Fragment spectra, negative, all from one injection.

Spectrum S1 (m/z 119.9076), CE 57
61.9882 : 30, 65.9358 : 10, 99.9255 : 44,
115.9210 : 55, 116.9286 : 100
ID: Likely inorganic or metal-containing ion. (p = 0.80). Retention 402 s.

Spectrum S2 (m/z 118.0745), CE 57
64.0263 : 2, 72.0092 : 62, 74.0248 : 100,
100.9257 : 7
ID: Unknown. The spectrum may be mixed. Retention 494 s.

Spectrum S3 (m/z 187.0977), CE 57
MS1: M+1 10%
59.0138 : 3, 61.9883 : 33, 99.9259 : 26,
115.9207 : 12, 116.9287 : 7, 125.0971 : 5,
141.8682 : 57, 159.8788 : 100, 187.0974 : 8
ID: Tentative composition C9H15O4-. Much of the strong signal is not assigned to this ion. Retention 90 s.

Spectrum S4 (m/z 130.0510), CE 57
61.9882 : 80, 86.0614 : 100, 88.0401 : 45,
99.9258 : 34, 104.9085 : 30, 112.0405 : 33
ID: Ion formula C5H8NO3-; adduct and structure open. This scan alone may not settle the call. (p = 0.98) The spectrum may be mixed. Retention 307 s.
Peak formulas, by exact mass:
112.0405: C5H6NO2- loss of H2O
88.0401: C3H6NO2- loss of C2H2O
86.0614: C4H8NO- loss of CO2

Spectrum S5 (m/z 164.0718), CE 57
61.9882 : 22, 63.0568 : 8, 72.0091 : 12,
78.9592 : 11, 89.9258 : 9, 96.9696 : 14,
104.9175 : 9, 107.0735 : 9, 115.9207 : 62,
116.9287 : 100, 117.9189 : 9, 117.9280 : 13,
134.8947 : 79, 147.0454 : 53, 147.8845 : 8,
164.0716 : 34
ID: Ion formula C9H10NO2-; adduct and structure open. Much of the strong signal is not assigned to this ion. The spectrum may be mixed. Retention 432 s.

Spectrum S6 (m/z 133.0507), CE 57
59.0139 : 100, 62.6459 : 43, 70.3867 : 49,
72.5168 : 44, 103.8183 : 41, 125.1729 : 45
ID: Ion formula C5H9O4-; adduct and structure open. This scan alone may not settle the call. The spectrum may be mixed. Retention 207 s.

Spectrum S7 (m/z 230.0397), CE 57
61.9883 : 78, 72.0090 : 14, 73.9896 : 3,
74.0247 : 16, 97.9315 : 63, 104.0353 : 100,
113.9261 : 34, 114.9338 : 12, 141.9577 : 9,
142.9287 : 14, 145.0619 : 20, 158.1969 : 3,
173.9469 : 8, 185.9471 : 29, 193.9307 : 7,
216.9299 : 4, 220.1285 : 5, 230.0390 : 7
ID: Likely inorganic or metal-containing ion. (p = 0.80) The spectrum may be mixed. Retention 514 s.

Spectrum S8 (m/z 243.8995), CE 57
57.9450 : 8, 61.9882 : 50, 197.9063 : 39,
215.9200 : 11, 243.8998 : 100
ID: Likely inorganic or metal-containing ion. (p = 0.80). Retention 31 s.

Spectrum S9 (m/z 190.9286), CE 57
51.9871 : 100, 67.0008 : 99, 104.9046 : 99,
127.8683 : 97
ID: Likely inorganic or metal-containing ion. (p = 0.65). Retention 32 s.

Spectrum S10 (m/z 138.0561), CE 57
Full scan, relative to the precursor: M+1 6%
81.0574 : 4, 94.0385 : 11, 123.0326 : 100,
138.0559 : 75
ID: Ion C7H8NO2-, likely [M-H]- of C7H9NO2; structure open. (p = 0.74). Retention 91 s.
Peak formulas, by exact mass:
138.0559: C7H8NO2- precursor
123.0326: C6H5NO2-•

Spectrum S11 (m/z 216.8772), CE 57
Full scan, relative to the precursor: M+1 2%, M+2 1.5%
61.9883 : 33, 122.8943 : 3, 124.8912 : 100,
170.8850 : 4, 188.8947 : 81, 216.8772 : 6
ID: Likely inorganic or metal-containing ion. (p = 0.80). Retention 127 s.

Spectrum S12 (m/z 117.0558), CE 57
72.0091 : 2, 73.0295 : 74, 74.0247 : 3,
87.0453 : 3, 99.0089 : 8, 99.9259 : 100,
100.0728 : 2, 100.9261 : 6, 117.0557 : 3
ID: Tentative composition C5H9O3-. The call may need more than this one scan. The spectrum may be mixed. Retention 87 s.

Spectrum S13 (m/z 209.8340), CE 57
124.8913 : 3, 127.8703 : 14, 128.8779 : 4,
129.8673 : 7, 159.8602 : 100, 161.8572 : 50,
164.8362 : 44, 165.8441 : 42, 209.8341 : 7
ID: Likely inorganic or metal-containing ion. (p = 0.80). Retention 405 s.

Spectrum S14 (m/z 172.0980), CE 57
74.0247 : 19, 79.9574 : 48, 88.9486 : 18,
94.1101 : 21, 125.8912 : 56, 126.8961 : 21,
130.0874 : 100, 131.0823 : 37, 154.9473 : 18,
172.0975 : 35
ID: Ion C8H14NO3-, likely [M-H]- of C8H15NO3; structure open. Much of the strong signal is not assigned to this ion. Retention 124 s.

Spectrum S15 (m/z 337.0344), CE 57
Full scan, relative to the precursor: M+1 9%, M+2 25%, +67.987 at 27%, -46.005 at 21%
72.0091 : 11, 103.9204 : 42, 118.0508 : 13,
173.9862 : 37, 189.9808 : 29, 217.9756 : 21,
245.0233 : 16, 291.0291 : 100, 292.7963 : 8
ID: Likely inorganic or metal-containing ion. (p = 0.80). Retention 494 s.

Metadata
Organism listed for the study: Eggerthella lenta
Acquired on: Thermo Q Exactive HF hybrid Orbitrap
Sample: time point: TP3; strain: 2243; sample: R_2243_TP3i_1; arg group: R; chromatography: HILIC; ACQUITY UPLC BEH Amide (150 x 2.1mm,1.7um); material: Bacterial culture supernatant
Dataset: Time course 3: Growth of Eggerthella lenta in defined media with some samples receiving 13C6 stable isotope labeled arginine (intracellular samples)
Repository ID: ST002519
